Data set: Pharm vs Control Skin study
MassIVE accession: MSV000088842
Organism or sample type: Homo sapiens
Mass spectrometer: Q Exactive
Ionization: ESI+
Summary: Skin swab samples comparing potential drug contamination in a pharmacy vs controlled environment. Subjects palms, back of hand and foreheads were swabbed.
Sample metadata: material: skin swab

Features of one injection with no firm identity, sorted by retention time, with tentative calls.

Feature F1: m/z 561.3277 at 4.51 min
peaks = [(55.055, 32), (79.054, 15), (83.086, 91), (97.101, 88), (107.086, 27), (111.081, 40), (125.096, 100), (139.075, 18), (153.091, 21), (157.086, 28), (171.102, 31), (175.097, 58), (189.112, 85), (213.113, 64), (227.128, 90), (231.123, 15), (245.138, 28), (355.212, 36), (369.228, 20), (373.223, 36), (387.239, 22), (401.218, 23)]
Best ion formula, uncertain: C28H49O11+.
Peak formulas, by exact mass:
  m/z 55.055 C4H7+
  m/z 79.054 C6H7+
  m/z 83.086 C6H11+
  m/z 97.101 C7H13+
  m/z 107.086 C8H11+
  m/z 111.081 C7H11O+
  m/z 125.096 C8H13O+
  m/z 139.075 C8H11O2+
  m/z 153.091 C9H13O2+
  m/z 157.086 C8H13O3+
  m/z 171.102 C9H15O3+
  m/z 175.097 C8H15O4+
  m/z 189.112 C9H17O4+
  m/z 213.113 C11H17O4+
  m/z 227.128 C12H19O4+
  m/z 231.123 C11H19O5+
  m/z 245.138 C12H21O5+
  m/z 355.212 C19H31O6+
  m/z 369.228 C20H33O6+
  m/z 373.223 C19H33O7+
  m/z 387.239 C20H35O7+
  m/z 401.218 C20H33O8+

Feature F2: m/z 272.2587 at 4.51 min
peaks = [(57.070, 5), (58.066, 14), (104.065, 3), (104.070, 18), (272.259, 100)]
C16H34NO2+; most likely C16H33NO2 as [M+H]+. No structure assigned. Class: Carboxylic acids and derivatives.
Peak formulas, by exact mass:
  m/z 57.070 C4H9+
  m/z 58.066 C3H8N+
  m/z 104.070 C4H10NO2+
  m/z 272.259 C16H34NO2+ (precursor)
Possible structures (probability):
  2-(Dodecyldimethylammonio)acetate, CCCCCCCCCCCC[N+](C)(C)CC(=O)[O-] as [M+H]+ 37%
  dodecyl 2-(dimethylamino)acetate, CCCCCCCCCCCCOC(=O)CN(C)C as [M+H]+ 10%
  Dodecyl methacrylate, C=C(C)C(=O)OCCCCCCCCCCCC as [M+NH4]+ 5%
  none of these 48%

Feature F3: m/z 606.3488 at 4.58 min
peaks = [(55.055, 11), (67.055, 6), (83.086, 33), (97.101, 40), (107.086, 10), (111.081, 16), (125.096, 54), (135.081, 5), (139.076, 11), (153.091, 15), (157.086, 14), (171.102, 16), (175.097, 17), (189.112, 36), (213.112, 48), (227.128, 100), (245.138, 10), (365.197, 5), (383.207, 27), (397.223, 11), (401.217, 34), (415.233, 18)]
Best ion formula, uncertain: C29H52NO12+.
Peak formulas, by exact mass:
  m/z 55.055 C4H7+
  m/z 67.055 C5H7+
  m/z 83.086 C6H11+
  m/z 97.101 C7H13+
  m/z 107.086 C8H11+
  m/z 111.081 C7H11O+
  m/z 125.096 C8H13O+
  m/z 135.081 C9H11O+
  m/z 139.076 C8H11O2+
  m/z 153.091 C9H13O2+
  m/z 157.086 C8H13O3+
  m/z 171.102 C9H15O3+
  m/z 175.097 C8H15O4+
  m/z 189.112 C9H17O4+
  m/z 213.112 C11H17O4+
  m/z 227.128 C12H19O4+
  m/z 245.138 C12H21O5+
  m/z 383.207 C20H31O7+
  m/z 397.223 C21H33O7+
  m/z 401.217 C20H33O8+
  m/z 415.233 C21H35O8+

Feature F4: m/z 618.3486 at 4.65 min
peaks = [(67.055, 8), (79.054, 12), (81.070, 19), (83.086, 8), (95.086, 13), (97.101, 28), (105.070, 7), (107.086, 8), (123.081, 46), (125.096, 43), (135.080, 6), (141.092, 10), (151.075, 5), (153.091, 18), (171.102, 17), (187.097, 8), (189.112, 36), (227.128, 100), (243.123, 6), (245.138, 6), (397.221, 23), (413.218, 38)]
Best ion formula, uncertain: C30H52NO12+. This ion alone may not settle the call.
Peak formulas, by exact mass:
  m/z 67.055 C5H7+
  m/z 79.054 C6H7+
  m/z 81.070 C6H9+
  m/z 83.086 C6H11+
  m/z 95.086 C7H11+
  m/z 97.101 C7H13+
  m/z 105.070 C8H9+
  m/z 107.086 C8H11+
  m/z 123.081 C8H11O+
  m/z 125.096 C8H13O+
  m/z 135.080 C9H11O+
  m/z 141.092 C8H13O2+
  m/z 151.075 C9H11O2+
  m/z 153.091 C9H13O2+
  m/z 171.102 C9H15O3+
  m/z 187.097 C9H15O4+
  m/z 189.112 C9H17O4+
  m/z 227.128 C12H19O4+
  m/z 243.123 C12H19O5+
  m/z 245.138 C12H21O5+
  m/z 397.221 C21H33O7+
  m/z 413.218 C21H33O8+

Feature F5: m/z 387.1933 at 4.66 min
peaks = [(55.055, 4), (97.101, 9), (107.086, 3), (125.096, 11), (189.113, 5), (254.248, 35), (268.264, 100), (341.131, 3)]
Best ion formula, uncertain: C21H27N2O5+. This scan alone may not settle the call. Some main peaks are unassigned, so the spectrum may be mixed.

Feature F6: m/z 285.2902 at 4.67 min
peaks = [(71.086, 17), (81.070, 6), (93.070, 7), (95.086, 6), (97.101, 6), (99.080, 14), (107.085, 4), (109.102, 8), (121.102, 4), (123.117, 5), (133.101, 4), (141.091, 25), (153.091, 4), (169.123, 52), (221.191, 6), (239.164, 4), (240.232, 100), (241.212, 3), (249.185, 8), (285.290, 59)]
C17H37N2O+; most likely C17H36N2O as [M+H]+. No structure assigned. This scan alone may not settle the call.
Peak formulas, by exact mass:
  m/z 71.086 C5H11+
  m/z 81.070 C6H9+
  m/z 93.070 C7H9+
  m/z 95.086 C7H11+
  m/z 97.101 C7H13+
  m/z 99.080 C6H11O+
  m/z 109.102 C8H13+
  m/z 123.117 C9H15+
  m/z 240.232 C15H30NO+ (loss of C2H7N)
  m/z 285.290 C17H37N2O+ (precursor)
Possible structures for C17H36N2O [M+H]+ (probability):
  N-[3-(Dimethylamino)propyl]dodecanamide, CCCCCCCCCCCC(=O)NCCCN(C)C 9%
  N-[2-(dimethylamino)ethyl]tridecanamide, CCCCCCCCCCCCC(=O)NCCN(C)C 7%
  none of these 84%

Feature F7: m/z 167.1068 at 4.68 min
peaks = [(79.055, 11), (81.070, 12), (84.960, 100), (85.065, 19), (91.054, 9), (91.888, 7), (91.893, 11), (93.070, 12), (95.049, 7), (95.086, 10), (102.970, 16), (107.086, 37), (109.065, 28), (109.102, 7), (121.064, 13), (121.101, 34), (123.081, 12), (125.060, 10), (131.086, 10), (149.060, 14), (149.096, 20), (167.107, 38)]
The ion is C10H15O2+.
Peak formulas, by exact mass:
  m/z 79.055 C6H7+ (loss of C4H8O2)
  m/z 81.070 C6H9+ (loss of C4H6O2)
  m/z 85.065 C5H9O+ (loss of C5H6O)
  m/z 91.054 C7H7+ (loss of C3H8O2)
  m/z 93.070 C7H9+ (loss of C3H6O2)
  m/z 95.049 C6H7O+ (loss of C4H8O)
  m/z 95.086 C7H11+ (loss of C3H4O2)
  m/z 107.086 C8H11+ (loss of C2H4O2)
  m/z 109.065 C7H9O+ (loss of C3H6O)
  m/z 109.102 C8H13+ (loss of C2H2O2)
  m/z 121.064 C8H9O+ (loss of C2H6O)
  m/z 121.101 C9H13+ (loss of CH2O2)
  m/z 123.081 C8H11O+ (loss of C2H4O)
  m/z 125.060 C7H9O2+ (loss of C3H6)
  m/z 131.086 C10H11+ (loss of 2 H2O)
  m/z 149.096 C10H13O+ (loss of H2O)
  m/z 167.107 C10H15O2+ (precursor)

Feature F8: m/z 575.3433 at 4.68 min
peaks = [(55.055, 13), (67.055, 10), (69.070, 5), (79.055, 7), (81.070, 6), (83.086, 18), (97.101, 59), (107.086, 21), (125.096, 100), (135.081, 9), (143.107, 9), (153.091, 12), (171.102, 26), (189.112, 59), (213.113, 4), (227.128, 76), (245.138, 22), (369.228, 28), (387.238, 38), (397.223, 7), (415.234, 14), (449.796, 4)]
Best ion formula, uncertain: C29H51O11+.
Peak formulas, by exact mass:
  m/z 55.055 C4H7+
  m/z 67.055 C5H7+
  m/z 69.070 C5H9+
  m/z 79.055 C6H7+
  m/z 81.070 C6H9+
  m/z 83.086 C6H11+
  m/z 97.101 C7H13+
  m/z 107.086 C8H11+
  m/z 125.096 C8H13O+
  m/z 135.081 C9H11O+
  m/z 143.107 C8H15O2+
  m/z 153.091 C9H13O2+
  m/z 171.102 C9H15O3+
  m/z 189.112 C9H17O4+
  m/z 213.113 C11H17O4+
  m/z 227.128 C12H19O4+
  m/z 245.138 C12H21O5+
  m/z 369.228 C20H33O6+
  m/z 387.238 C20H35O7+
  m/z 397.223 C21H33O7+
  m/z 415.234 C21H35O8+

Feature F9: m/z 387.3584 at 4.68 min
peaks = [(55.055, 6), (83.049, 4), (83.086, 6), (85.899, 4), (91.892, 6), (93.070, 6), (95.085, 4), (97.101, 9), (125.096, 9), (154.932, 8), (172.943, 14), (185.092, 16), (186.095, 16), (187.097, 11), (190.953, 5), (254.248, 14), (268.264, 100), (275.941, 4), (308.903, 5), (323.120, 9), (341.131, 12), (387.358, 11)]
Best ion formula, uncertain: C22H47N2O3+.
Peak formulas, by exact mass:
  m/z 55.055 C4H7+
  m/z 83.049 C5H7O+
  m/z 83.086 C6H11+
  m/z 93.070 C7H9+
  m/z 95.085 C7H11+
  m/z 97.101 C7H13+
  m/z 125.096 C8H13O+
  m/z 254.248 C16H32NO+
  m/z 268.264 C17H34NO+
  m/z 387.358 C22H47N2O3+ (precursor)
Possible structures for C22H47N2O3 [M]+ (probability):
  CCCCCCCCCCCCCC(=O)NCCC[N+](C)(C)CC(O)CO 15%
  none of these 85%

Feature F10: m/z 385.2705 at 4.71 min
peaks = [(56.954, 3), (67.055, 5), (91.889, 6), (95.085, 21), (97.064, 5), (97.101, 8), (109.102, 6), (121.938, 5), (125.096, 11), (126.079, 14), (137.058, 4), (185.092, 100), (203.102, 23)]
By mass alone: 125.096 C8H13O+, 109.102 C8H13+, 97.101 C7H13+, 95.085 C7H11+. Formula candidates: C20H37N2O5+ 0.49. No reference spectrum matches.

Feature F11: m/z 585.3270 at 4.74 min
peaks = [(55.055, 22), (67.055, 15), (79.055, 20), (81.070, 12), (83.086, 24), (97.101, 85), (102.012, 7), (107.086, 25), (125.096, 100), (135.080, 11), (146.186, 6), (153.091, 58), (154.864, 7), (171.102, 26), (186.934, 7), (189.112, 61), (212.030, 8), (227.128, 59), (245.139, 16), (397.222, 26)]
Best ion formula, uncertain: C30H49O11+.
Peak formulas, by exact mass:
  m/z 55.055 C4H7+
  m/z 67.055 C5H7+
  m/z 79.055 C6H7+
  m/z 81.070 C6H9+
  m/z 83.086 C6H11+
  m/z 97.101 C7H13+
  m/z 107.086 C8H11+
  m/z 125.096 C8H13O+
  m/z 135.080 C9H11O+
  m/z 153.091 C9H13O2+
  m/z 171.102 C9H15O3+
  m/z 189.112 C9H17O4+
  m/z 227.128 C12H19O4+
  m/z 245.139 C12H21O5+
  m/z 397.222 C21H33O7+

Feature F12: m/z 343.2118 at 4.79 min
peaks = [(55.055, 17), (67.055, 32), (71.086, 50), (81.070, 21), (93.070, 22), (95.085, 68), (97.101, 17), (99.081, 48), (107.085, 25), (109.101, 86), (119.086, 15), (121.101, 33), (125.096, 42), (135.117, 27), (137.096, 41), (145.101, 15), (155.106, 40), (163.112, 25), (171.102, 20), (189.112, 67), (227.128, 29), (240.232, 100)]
Best ion formula, uncertain: C18H31O6+.
Peak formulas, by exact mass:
  m/z 55.055 C4H7+
  m/z 67.055 C5H7+
  m/z 71.086 C5H11+
  m/z 81.070 C6H9+
  m/z 93.070 C7H9+
  m/z 95.085 C7H11+
  m/z 97.101 C7H13+
  m/z 99.081 C6H11O+
  m/z 107.085 C8H11+
  m/z 109.101 C8H13+
  m/z 119.086 C9H11+
  m/z 121.101 C9H13+
  m/z 125.096 C8H13O+
  m/z 135.117 C10H15+
  m/z 137.096 C9H13O+
  m/z 145.101 C11H13+
  m/z 155.106 C9H15O2+
  m/z 163.112 C11H15O+
  m/z 171.102 C9H15O3+
  m/z 189.112 C9H17O4+
  m/z 227.128 C12H19O4+

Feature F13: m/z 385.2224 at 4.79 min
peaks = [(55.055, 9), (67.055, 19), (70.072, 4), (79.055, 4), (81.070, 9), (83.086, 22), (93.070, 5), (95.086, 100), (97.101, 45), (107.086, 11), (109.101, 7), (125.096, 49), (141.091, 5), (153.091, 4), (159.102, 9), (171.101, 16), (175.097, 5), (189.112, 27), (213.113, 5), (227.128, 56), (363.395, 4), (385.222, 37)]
Formula candidates: C20H33O7+ 0.88. If C20H33O7+: peaks explained: 227.128 C12H19O4+, 213.113 C11H17O4+, 189.112 C9H17O4+, 175.097 C8H15O4+, 171.101 C9H15O3+, 159.102 C8H15O3+, 153.091 C9H13O2+, 141.091 C8H13O2+, 125.096 C8H13O+, 109.101 C8H13+, 107.086 C8H11+, 97.101 C7H13+, 95.086 C7H11+, 93.070 C7H9+, 83.086 C6H11+, 81.070 C6H9+, 67.055 C5H7+, 55.055 C4H7+. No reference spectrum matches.

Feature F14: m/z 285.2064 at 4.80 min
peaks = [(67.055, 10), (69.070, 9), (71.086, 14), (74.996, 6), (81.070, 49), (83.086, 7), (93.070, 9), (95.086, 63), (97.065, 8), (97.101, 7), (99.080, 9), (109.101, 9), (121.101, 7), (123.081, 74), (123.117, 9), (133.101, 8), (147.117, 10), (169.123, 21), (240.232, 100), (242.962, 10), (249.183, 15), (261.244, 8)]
The ion is C16H29O4+.
Peak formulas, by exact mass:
  m/z 67.055 C5H7+
  m/z 69.070 C5H9+
  m/z 71.086 C5H11+
  m/z 81.070 C6H9+
  m/z 83.086 C6H11+
  m/z 93.070 C7H9+
  m/z 95.086 C7H11+
  m/z 97.065 C6H9O+
  m/z 97.101 C7H13+
  m/z 99.080 C6H11O+
  m/z 109.101 C8H13+
  m/z 121.101 C9H13+
  m/z 123.081 C8H11O+
  m/z 123.117 C9H15+
  m/z 133.101 C10H13+
  m/z 147.117 C11H15+
  m/z 169.123 C10H17O2+

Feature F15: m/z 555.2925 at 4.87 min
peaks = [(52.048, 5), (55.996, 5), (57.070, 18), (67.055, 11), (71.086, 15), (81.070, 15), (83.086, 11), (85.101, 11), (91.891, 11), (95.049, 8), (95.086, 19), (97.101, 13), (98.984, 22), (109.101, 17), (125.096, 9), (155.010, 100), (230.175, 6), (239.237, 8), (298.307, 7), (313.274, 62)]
Probably LPI 16:0, C25H49O12P, as [M+H-H2O]+.
Peak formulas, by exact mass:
  m/z 57.070 C4H9+
  m/z 67.055 C5H7+
  m/z 71.086 C5H11+
  m/z 81.070 C6H9+
  m/z 83.086 C6H11+
  m/z 85.101 C6H13+
  m/z 95.049 C6H7O+
  m/z 95.086 C7H11+
  m/z 97.101 C7H13+
  m/z 98.984 H4O4P+
  m/z 109.101 C8H13+
  m/z 125.096 C8H13O+
  m/z 155.010 C3H8O5P+
  m/z 239.237 C16H31O+
  m/z 313.274 C19H37O3+

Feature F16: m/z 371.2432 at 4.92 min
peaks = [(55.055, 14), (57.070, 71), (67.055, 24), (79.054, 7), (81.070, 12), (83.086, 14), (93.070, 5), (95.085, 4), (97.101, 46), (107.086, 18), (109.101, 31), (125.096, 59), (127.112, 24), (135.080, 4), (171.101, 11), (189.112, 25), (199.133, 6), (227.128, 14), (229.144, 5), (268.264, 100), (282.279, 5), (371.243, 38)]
Best ion formula, uncertain: C20H35O6+.
Peak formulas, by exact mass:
  m/z 55.055 C4H7+
  m/z 57.070 C4H9+
  m/z 67.055 C5H7+
  m/z 79.054 C6H7+
  m/z 81.070 C6H9+
  m/z 83.086 C6H11+
  m/z 93.070 C7H9+
  m/z 95.085 C7H11+
  m/z 97.101 C7H13+
  m/z 107.086 C8H11+
  m/z 109.101 C8H13+
  m/z 125.096 C8H13O+
  m/z 127.112 C8H15O+
  m/z 135.080 C9H11O+
  m/z 171.101 C9H15O3+
  m/z 189.112 C9H17O4+
  m/z 199.133 C11H19O3+
  m/z 227.128 C12H19O4+
  m/z 229.144 C12H21O4+
  m/z 371.243 C20H35O6+ (precursor)

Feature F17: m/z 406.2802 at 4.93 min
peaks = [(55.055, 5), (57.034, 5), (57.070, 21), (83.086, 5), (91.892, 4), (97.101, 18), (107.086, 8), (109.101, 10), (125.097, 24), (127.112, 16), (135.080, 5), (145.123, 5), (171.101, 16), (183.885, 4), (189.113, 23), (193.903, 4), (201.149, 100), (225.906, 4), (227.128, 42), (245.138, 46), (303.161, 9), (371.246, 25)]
Best ion formula, uncertain: C20H40NO7+.
Peak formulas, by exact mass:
  m/z 55.055 C4H7+
  m/z 57.034 C3H5O+
  m/z 57.070 C4H9+
  m/z 83.086 C6H11+
  m/z 97.101 C7H13+
  m/z 107.086 C8H11+
  m/z 109.101 C8H13+
  m/z 125.097 C8H13O+
  m/z 127.112 C8H15O+
  m/z 135.080 C9H11O+
  m/z 145.123 C8H17O2+
  m/z 171.101 C9H15O3+
  m/z 189.113 C9H17O4+
  m/z 201.149 C11H21O3+
  m/z 245.138 C12H21O5+

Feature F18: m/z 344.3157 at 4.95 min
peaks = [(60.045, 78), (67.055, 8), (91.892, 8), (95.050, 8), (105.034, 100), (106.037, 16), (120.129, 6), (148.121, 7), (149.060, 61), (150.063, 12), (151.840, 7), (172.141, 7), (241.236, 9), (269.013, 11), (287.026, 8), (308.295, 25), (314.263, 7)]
C20H42NO3+; most likely C20H41NO3 as [M+H]+. No structure assigned.

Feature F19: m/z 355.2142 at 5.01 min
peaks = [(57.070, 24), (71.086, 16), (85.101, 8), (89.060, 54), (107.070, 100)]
[M+H]+ of C16H34O6S; probably 2-(2-dodecoxyethoxy)ethyl hydrogen sulfate, CCCCCCCCCCCCOCCOCCOS(=O)(=O)O or a near isomer. Class: Organic sulfuric acids and derivatives.
Peak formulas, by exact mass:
  m/z 57.070 C4H9+
  m/z 71.086 C5H11+
  m/z 85.101 C6H13+
  m/z 89.060 C4H9O2+
  m/z 107.070 C4H11O3+
Possible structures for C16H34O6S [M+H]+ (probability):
  2-(2-dodecoxyethoxy)ethyl hydrogen sulfate, CCCCCCCCCCCCOCCOCCOS(=O)(=O)O 72%
  none of these 28%

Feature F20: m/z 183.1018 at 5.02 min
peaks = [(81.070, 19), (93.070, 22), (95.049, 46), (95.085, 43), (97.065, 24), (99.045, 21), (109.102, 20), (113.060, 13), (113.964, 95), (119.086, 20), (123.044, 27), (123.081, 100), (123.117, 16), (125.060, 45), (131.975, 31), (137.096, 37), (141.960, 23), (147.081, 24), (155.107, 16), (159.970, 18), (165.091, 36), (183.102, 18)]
C10H15O3+; most likely C10H14O3 as [M+H]+. No structure assigned.
Peak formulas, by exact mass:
  m/z 81.070 C6H9+
  m/z 93.070 C7H9+ (loss of C3H6O3)
  m/z 95.049 C6H7O+ (loss of C4H8O2)
  m/z 95.085 C7H11+ (loss of C3H4O3)
  m/z 97.065 C6H9O+ (loss of C4H6O2)
  m/z 99.045 C5H7O2+ (loss of C5H8O)
  m/z 109.102 C8H13+ (loss of C2H2O3)
  m/z 113.060 C6H9O2+ (loss of C4H6O)
  m/z 119.086 C9H11+ (loss of CH2O2 + H2O)
  m/z 123.044 C7H7O2+ (loss of C3H8O)
  m/z 123.081 C8H11O+ (loss of C2H4O2)
  m/z 125.060 C7H9O2+ (loss of C3H6O)
  m/z 137.096 C9H13O+ (loss of CH2O2)
  m/z 147.081 C10H11O+ (loss of 2 H2O)
  m/z 155.107 C9H15O2+ (loss of CO)
  m/z 165.091 C10H13O2+ (loss of H2O)
  m/z 183.102 C10H15O3+ (precursor)

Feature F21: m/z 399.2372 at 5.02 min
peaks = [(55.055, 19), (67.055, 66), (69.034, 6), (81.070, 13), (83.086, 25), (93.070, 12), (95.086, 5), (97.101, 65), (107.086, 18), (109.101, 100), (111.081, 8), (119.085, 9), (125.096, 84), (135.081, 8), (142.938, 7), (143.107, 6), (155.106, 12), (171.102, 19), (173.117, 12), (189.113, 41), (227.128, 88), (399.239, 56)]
C21H35O7+; most likely C21H34O7 as [M+H]+. No structure assigned.
Peak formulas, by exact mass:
  m/z 55.055 C4H7+
  m/z 67.055 C5H7+
  m/z 69.034 C4H5O+
  m/z 81.070 C6H9+
  m/z 83.086 C6H11+
  m/z 93.070 C7H9+
  m/z 95.086 C7H11+
  m/z 97.101 C7H13+
  m/z 107.086 C8H11+
  m/z 109.101 C8H13+
  m/z 111.081 C7H11O+
  m/z 119.085 C9H11+
  m/z 125.096 C8H13O+
  m/z 135.081 C9H11O+
  m/z 143.107 C8H15O2+
  m/z 155.106 C9H15O2+
  m/z 171.102 C9H15O3+
  m/z 173.117 C9H17O3+
  m/z 189.113 C9H17O4+
  m/z 227.128 C12H19O4+
  m/z 399.239 C21H35O7+ (precursor)

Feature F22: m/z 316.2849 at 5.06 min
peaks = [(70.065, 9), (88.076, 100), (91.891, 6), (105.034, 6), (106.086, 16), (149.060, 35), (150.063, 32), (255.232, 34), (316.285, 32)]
Tentatively N,N-bis(2-hydroxypropyl)dodecanamide, CCCCCCCCCCCC(=O)N(CC(C)O)CC(C)O or a related isomer (C18H37NO3, [M+H]+). Class: Fatty Acyls. This scan alone may not settle the call.
Peak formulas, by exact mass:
  m/z 70.065 C4H8N+
  m/z 88.076 C4H10NO+
  m/z 106.086 C4H12NO2+
  m/z 255.232 C16H31O2+ (loss of C2H7NO)
  m/z 316.285 C18H38NO3+ (precursor)
Possible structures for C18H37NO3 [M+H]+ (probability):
  N,N-bis(2-hydroxypropyl)dodecanamide, CCCCCCCCCCCC(=O)N(CC(C)O)CC(C)O 56%
  none of these 44%
